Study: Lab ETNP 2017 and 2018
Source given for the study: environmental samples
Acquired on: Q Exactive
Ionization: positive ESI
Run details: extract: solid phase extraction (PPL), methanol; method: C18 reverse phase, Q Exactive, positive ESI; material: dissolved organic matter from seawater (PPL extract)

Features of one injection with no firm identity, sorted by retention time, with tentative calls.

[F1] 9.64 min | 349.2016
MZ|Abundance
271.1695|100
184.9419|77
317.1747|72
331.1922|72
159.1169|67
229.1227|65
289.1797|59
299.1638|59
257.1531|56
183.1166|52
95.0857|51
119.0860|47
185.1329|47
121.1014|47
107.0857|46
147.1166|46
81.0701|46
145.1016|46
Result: Ion C20H29O5+, likely [M+H]+ of C20H28O5; structure open.
Peaks:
  331.1922 C20H27O4+ (loss of H2O)
  317.1747 C19H25O4+ (loss of CH4O)
  299.1638 C19H23O3+ (loss of CH6O2)
  289.1797 C18H25O3+ (loss of C2H4O2)
  271.1695 C18H23O2+ (loss of C2H6O3)
  257.1531 C17H21O2+ (loss of C3H8O3)
  229.1227 C15H17O2+
  185.1329 C14H17+
  183.1166 C14H15+
  159.1169 C12H15+
  147.1166 C11H15+
  145.1016 C11H13+
  121.1014 C9H13+
  119.0860 C9H11+
  107.0857 C8H11+
  95.0857 C7H11+
  81.0701 C6H9+

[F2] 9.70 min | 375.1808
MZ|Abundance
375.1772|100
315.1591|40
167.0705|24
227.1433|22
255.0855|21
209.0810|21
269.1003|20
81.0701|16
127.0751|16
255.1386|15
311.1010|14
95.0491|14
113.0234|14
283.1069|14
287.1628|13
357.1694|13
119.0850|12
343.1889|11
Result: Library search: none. No formula scored well. Precursor loses H2O to 357.1694, C2H4O2 to 315.1591. Small ions: 119.0850 C9H11+, 113.0234 C5H5O3+, 81.0701 C6H9+.

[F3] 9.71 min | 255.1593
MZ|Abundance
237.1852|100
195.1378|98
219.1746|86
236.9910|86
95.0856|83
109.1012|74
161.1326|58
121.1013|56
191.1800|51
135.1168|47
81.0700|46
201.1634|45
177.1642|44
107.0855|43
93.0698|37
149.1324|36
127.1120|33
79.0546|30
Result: Tentative composition C14H23O4+. Possibly formed in the source.
Peaks:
  195.1378 C12H19O2+ (loss of C2H4O2)
  177.1642 C13H21+ (loss of CH2O4)
  161.1326 C12H17+ (loss of C2H6O4)
  149.1324 C11H17+
  135.1168 C10H15+
  127.1120 C8H15O+
  121.1013 C9H13+
  109.1012 C8H13+
  107.0855 C8H11+
  95.0856 C7H11+
  93.0698 C7H9+
  81.0700 C6H9+
  79.0546 C6H7+

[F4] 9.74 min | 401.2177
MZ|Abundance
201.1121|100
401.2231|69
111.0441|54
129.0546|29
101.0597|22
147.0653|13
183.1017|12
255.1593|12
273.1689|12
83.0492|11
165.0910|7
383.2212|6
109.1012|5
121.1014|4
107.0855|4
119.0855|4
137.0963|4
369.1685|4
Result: Possibly a dimer of the ion at 201.1121. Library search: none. Candidate ion formulas, none certain: C20H33O8+ (score 0.60, explains 88%); C21H29N4O4+ (score 0.10, explains 94%). The first would be C20H32O8 as [M+H]+. Under C20H33O8+: assigned ions: 273.1689 C14H25O5+, 255.1593 C14H23O4+, 201.1121 C10H17O4+, 183.1017 C10H15O3+, 165.0910 C10H13O2+, 147.0653 C6H11O4+, 129.0546 C6H9O3+, 121.1014 C9H13+, 119.0855 C9H11+, 111.0441 C6H7O2+, 109.1012 C8H13+, 107.0855 C8H11+, 101.0597 C5H9O2+, 83.0492 C5H7O+. Precursor loses C6H10O4 to 255.1593.

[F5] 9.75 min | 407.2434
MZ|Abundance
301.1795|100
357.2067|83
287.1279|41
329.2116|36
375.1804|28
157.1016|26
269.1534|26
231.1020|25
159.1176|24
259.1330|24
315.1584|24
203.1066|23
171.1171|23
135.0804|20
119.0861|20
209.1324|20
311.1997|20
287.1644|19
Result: Ion C23H35O6+, likely [M+H]+ of C23H34O6; structure open.
Peaks:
  357.2067 C22H29O4+ (loss of CH6O2)
  329.2116 C21H29O3+ (loss of C2H6O3)
  311.1997 C21H27O2+ (loss of C2H8O4)
  301.1795 C19H25O3+
  287.1644 C18H23O3+
  259.1330 C16H19O3+
  231.1020 C14H15O3+
  209.1324 C16H17+
  203.1066 C13H15O2+
  171.1171 C13H15+
  159.1176 C12H15+
  157.1016 C12H13+
  135.0804 C9H11O+
  119.0861 C9H11+

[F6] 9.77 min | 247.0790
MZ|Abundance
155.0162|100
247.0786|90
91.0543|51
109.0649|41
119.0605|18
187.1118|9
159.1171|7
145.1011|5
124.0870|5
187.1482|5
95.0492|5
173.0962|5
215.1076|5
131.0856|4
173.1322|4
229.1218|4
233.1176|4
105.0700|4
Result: [M+H]+ of C14H14O2S; best candidate, uncertain: 1-methyl-4-(4-methylphenyl)sulfonylbenzene, Cc1ccc(S(=O)(=O)c2ccc(C)cc2)cc1. Class: Benzene and substituted derivatives.
Peaks:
  247.0786 C14H15O2S+ precursor
  215.1076 C14H15O2+ (loss of S)
  187.1118 C13H15O+ (loss of COS)
  173.0962 C12H13O+ (loss of C2H2OS)
  159.1171 C12H15+ (loss of C2O2S)
  155.0162 C7H7O2S+ (loss of C7H8)
  145.1011 C11H13+
  131.0856 C10H11+
  109.0649 C7H9O+
  95.0492 C6H7O+
  91.0543 C7H7+
Candidates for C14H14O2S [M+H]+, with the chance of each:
  1-methyl-4-(4-methylphenyl)sulfonylbenzene, Cc1ccc(S(=O)(=O)c2ccc(C)cc2)cc1 0.61
  1-methyl-2-(2-methylphenyl)sulfonylbenzene, Cc1ccccc1S(=O)(=O)c1ccccc1C 0.04
  1-methyl-3-(3-methylphenyl)sulfonylbenzene, Cc1cccc(S(=O)(=O)c2cccc(C)c2)c1 0.03
  something else 0.32

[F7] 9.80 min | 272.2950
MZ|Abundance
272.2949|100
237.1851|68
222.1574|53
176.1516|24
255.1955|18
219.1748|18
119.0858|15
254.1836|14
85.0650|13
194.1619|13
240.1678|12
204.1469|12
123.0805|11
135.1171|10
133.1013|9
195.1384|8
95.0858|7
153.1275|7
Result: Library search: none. No formula scored well.

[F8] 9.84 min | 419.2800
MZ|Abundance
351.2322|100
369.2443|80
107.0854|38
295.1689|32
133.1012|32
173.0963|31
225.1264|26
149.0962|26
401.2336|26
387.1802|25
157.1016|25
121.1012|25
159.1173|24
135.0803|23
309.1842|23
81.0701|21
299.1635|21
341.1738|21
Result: Ion C25H39O5+, likely [M+H]+ of C25H38O5; structure open.
Peaks:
  369.2443 C24H33O3+ (loss of CH6O2)
  351.2322 C24H31O2+ (loss of CH8O3)
  225.1264 C16H17O+
  173.0963 C12H13O+
  159.1173 C12H15+
  157.1016 C12H13+
  149.0962 C10H13O+
  135.0803 C9H11O+
  133.1012 C10H13+
  121.1012 C9H13+
  107.0854 C8H11+
  81.0701 C6H9+

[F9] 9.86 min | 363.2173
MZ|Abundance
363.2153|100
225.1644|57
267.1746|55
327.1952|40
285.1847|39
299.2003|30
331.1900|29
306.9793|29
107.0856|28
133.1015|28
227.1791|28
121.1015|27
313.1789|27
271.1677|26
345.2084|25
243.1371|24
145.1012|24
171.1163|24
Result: Ion C21H31O5+, likely [M+H]+ of C21H30O5; structure open.
Peaks:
  363.2153 C21H31O5+ precursor
  331.1900 C20H27O4+ (loss of CH4O)
  327.1952 C21H27O3+ (loss of 2 H2O)
  313.1789 C20H25O3+ (loss of CH6O2)
  299.2003 C20H27O2+ (loss of CH2O2 + H2O)
  285.1847 C19H25O2+ (loss of C2H6O3)
  267.1746 C19H23O+ (loss of C2H8O4)
  243.1371 C16H19O2+
  227.1791 C17H23+
  225.1644 C17H21+
  171.1163 C13H15+
  145.1012 C11H13+
  133.1015 C10H13+
  121.1015 C9H13+
  107.0856 C8H11+

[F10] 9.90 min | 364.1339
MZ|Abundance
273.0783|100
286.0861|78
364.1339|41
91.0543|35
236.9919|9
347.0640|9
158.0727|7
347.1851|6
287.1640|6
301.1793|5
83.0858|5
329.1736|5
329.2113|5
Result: Tentative composition C25H18NO2+.
Peaks:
  364.1339 C25H18NO2+ precursor
  286.0861 C19H12NO2+ (loss of C6H6)
  273.0783 C18H11NO2+•
  91.0543 C7H7+

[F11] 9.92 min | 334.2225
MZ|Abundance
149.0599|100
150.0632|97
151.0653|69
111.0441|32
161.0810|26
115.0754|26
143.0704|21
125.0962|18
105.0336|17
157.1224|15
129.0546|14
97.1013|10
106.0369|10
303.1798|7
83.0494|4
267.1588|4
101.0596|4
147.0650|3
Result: Ion C16H32NO6+, likely [M+NH4]+ of C16H28O6; structure open. Class: Fatty Acyls. This scan alone may not settle the call.
Peaks:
  303.1798 C15H27O6+ (loss of CH5N)
  267.1588 C15H23O4+ (loss of CH9NO2)
  161.0810 C7H13O4+
  157.1224 C9H17O2+
  149.0599 C9H9O2+
  143.0704 C7H11O3+
  129.0546 C6H9O3+
  125.0962 C8H13O+
  115.0754 C6H11O2+
  111.0441 C6H7O2+
  105.0336 C7H5O+
  97.1013 C7H13+
  83.0494 C5H7O+

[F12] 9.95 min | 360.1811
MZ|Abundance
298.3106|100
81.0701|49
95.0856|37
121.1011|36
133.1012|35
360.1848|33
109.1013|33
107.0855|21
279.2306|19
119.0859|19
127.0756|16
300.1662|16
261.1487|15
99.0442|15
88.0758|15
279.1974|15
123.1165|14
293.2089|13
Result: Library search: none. No formula scored well. Small ions: 133.1012 C10H13+, 127.0756 C7H11O2+, 123.1165 C9H15+, 121.1011 C9H13+, 119.0859 C9H11+, 109.1013 C8H13+, 107.0855 C8H11+, 99.0442 C5H7O2+, 95.0856 C7H11+, 88.0758 C4H10NO+, 81.0701 C6H9+.

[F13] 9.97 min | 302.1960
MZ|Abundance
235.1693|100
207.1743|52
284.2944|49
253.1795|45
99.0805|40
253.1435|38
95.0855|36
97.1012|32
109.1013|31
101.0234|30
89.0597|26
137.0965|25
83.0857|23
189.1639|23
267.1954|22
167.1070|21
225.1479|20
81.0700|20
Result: Tentative composition C15H28NO5+.
Peaks:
  253.1435 C14H21O4+ (loss of CH7NO)
  225.1479 C13H21O3+ (loss of C2H7NO2)
  207.1743 C14H23O+ (loss of CH5NO4)
  189.1639 C14H21+
  167.1070 C10H15O2+
  137.0965 C9H13O+
  109.1013 C8H13+
  101.0234 C4H5O3+
  99.0805 C6H11O+
  97.1012 C7H13+
  95.0855 C7H11+
  89.0597 C4H9O2+
  83.0857 C6H11+
  81.0700 C6H9+

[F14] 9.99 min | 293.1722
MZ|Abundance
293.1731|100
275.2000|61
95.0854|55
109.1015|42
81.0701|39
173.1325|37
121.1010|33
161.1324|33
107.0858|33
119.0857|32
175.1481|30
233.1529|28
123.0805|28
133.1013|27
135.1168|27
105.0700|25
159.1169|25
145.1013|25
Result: Ion C15H26NaO4+, likely [M+Na]+ of C15H26O4; structure open.
Peaks:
  293.1731 C15H26NaO4+ precursor
  233.1529 C15H21O2+ (loss of H5NaO2)
  175.1481 C13H19+
  173.1325 C13H17+
  161.1324 C12H17+
  159.1169 C12H15+
  145.1013 C11H13+
  135.1168 C10H15+
  133.1013 C10H13+
  123.0805 C8H11O+
  121.1010 C9H13+
  119.0857 C9H11+
  109.1015 C8H13+
  107.0858 C8H11+
  105.0700 C8H9+
  95.0854 C7H11+
  81.0701 C6H9+

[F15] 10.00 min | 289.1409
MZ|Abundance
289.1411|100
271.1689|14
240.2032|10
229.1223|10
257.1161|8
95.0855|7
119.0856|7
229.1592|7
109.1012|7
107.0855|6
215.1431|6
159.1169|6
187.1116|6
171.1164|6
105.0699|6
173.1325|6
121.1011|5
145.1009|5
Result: Tentative composition C15H22NaO4+.
Peaks:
  289.1411 C15H22NaO4+ precursor
  257.1161 C14H18NaO3+ (loss of CH4O)
  229.1223 C15H17O2+ (loss of H5NaO2)
  215.1431 C15H19O+ (loss of H3NaO3)
  187.1116 C13H15O+
  173.1325 C13H17+
  171.1164 C13H15+
  159.1169 C12H15+
  145.1009 C11H13+
  121.1011 C9H13+
  119.0856 C9H11+
  109.1012 C8H13+
  107.0855 C8H11+
  105.0699 C8H9+
  95.0855 C7H11+

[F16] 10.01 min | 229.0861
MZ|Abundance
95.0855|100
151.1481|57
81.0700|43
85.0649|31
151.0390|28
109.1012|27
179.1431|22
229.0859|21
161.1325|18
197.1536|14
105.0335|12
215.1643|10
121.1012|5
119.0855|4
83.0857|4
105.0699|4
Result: Ion C14H13O3+, likely [M+H]+ of C14H12O3; structure open.

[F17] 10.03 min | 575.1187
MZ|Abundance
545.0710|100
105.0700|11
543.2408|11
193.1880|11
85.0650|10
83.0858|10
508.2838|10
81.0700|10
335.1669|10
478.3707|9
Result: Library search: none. No formula scored well. Small ions: 105.0700 C8H9+, 85.0650 C5H9O+, 83.0858 C6H11+, 81.0700 C6H9+.

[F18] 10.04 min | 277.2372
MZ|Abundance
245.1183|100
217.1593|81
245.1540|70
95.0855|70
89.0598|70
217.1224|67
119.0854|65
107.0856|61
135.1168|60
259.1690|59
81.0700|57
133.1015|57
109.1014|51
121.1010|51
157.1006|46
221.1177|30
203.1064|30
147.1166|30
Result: Ion C15H33O4+, likely [M+H]+ of C15H32O4; structure open.

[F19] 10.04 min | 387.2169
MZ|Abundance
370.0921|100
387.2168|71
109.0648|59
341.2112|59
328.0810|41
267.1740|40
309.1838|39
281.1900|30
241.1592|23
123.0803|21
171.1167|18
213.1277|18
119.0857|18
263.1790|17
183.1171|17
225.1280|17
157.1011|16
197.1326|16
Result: Ion formula C23H31O5+; adduct and structure open.
Peaks:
  387.2168 C23H31O5+ precursor
  341.2112 C22H29O3+ (loss of CH2O2)
  309.1838 C21H25O2+ (loss of C2H6O3)
  281.1900 C20H25O+
  267.1740 C19H23O+
  263.1790 C20H23+
  241.1592 C17H21O+
  225.1280 C16H17O+
  213.1277 C15H17O+
  197.1326 C15H17+
  183.1171 C14H15+
  171.1167 C13H15+
  157.1011 C12H13+
  123.0803 C8H11O+
  119.0857 C9H11+
  109.0648 C7H9O+

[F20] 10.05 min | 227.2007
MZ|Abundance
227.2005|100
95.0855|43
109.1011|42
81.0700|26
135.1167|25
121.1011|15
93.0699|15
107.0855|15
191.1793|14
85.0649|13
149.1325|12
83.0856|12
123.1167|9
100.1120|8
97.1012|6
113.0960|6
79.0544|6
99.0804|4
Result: Ion C14H27O2+, likely [M+H]+ of C14H26O2; structure open.
Peaks:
  227.2005 C14H27O2+ precursor
  191.1793 C14H23+ (loss of 2 H2O)
  149.1325 C11H17+ (loss of C3H10O2)
  123.1167 C9H15+
  121.1011 C9H13+
  113.0960 C7H13O+
  109.1011 C8H13+
  107.0855 C8H11+
  99.0804 C6H11O+
  97.1012 C7H13+
  95.0855 C7H11+
  93.0699 C7H9+
  85.0649 C5H9O+
  83.0856 C6H11+
  81.0700 C6H9+
  79.0544 C6H7+
Candidates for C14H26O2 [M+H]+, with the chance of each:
  14-hydroxytetradec-9-en-2-one, CC(=O)CCCCCCC=CCCCCO 0.26
  something else 0.74

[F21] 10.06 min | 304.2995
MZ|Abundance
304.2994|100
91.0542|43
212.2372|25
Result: [M]+ of C21H38N: Benzododecinium, CCCCCCCCCCCC[N+](C)(C)Cc1ccccc1, or an isomer much like it. Class: Benzene and substituted derivatives.
Peaks:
  304.2994 C21H38N+ precursor
  212.2372 C14H30N+ (loss of C7H8)
  91.0542 C7H7+
Candidates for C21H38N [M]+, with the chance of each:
  Benzododecinium, CCCCCCCCCCCC[N+](C)(C)Cc1ccccc1 0.97
  something else 0.03

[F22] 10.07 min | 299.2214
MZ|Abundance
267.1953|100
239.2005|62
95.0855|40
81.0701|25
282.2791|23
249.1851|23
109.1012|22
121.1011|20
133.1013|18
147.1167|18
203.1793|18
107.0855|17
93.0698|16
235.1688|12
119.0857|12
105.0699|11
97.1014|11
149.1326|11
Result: Ion C17H31O4+, likely [M+H]+ of C17H30O4; structure open.
Peaks:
  267.1953 C16H27O3+ (loss of CH4O)
  249.1851 C16H25O2+ (loss of CH6O2)
  239.2005 C15H27O2+ (loss of C2H4O2)
  235.1688 C15H23O2+ (loss of C2H8O2)
  203.1793 C15H23+ (loss of C2H8O4)
  149.1326 C11H17+
  147.1167 C11H15+
  133.1013 C10H13+
  121.1011 C9H13+
  119.0857 C9H11+
  109.1012 C8H13+
  107.0855 C8H11+
  105.0699 C8H9+
  97.1014 C7H13+
  95.0855 C7H11+
  93.0698 C7H9+
  81.0701 C6H9+

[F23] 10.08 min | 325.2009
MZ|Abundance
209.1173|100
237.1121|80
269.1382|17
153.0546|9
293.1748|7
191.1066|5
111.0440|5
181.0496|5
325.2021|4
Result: Ion C18H29O5+, likely [M+H]+ of C18H28O5; structure open.
Peaks:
  325.2021 C18H29O5+ precursor
  293.1748 C17H25O4+ (loss of CH4O)
  269.1382 C14H21O5+ (loss of C4H8)
  237.1121 C13H17O4+ (loss of C5H12O)
  209.1173 C12H17O3+
  191.1066 C12H15O2+
  181.0496 C9H9O4+
  153.0546 C8H9O3+
  111.0440 C6H7O2+

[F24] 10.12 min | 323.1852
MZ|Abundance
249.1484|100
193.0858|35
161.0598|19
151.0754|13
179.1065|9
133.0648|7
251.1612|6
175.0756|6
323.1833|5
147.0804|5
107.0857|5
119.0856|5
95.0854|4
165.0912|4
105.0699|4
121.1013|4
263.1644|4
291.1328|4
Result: Ion C18H27O5+, likely [M+H]+ of C18H26O5; structure open.
Peaks:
  323.1833 C18H27O5+ precursor
  249.1484 C15H21O3+ (loss of C3H6O2)
  193.0858 C11H13O3+
  179.1065 C11H15O2+
  175.0756 C11H11O2+
  165.0912 C10H13O2+
  161.0598 C10H9O2+
  151.0754 C9H11O2+
  147.0804 C10H11O+
  133.0648 C9H9O+
  119.0856 C9H11+
  107.0857 C8H11+
  95.0854 C7H11+

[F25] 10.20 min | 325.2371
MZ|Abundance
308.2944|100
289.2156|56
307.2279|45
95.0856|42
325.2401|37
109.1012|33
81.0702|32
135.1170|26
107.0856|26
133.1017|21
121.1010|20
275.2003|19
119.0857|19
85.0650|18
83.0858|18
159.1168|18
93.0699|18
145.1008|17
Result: Ion formula C19H33O4+; adduct and structure open.
Peaks:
  325.2401 C19H33O4+ precursor
  307.2279 C19H31O3+ (loss of H2O)
  289.2156 C19H29O2+ (loss of 2 H2O)
  275.2003 C18H27O2+ (loss of CH6O2)
  159.1168 C12H15+
  145.1008 C11H13+
  135.1170 C10H15+
  133.1017 C10H13+
  121.1010 C9H13+
  119.0857 C9H11+
  109.1012 C8H13+
  107.0856 C8H11+
  95.0856 C7H11+
  93.0699 C7H9+
  85.0650 C5H9O+
  83.0858 C6H11+
  81.0702 C6H9+
